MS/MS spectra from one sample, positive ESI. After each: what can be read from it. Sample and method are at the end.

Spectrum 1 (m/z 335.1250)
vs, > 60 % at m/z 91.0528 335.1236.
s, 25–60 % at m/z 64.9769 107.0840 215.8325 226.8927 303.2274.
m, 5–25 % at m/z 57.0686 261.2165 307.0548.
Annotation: Tentative composition C19H20NaO4+.

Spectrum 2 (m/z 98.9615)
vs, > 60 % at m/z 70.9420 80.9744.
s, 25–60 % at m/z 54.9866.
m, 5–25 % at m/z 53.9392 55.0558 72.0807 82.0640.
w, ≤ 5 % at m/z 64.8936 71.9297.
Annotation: Reads as inorganic or metal-containing ion.

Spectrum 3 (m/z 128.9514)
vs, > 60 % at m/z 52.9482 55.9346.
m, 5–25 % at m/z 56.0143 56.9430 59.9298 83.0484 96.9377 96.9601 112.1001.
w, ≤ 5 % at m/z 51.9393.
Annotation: Reads as inorganic or metal-containing ion.

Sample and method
Species: Homo sapiens
Mass spectrometer: 6545 Q-TOF LC/MS
Study: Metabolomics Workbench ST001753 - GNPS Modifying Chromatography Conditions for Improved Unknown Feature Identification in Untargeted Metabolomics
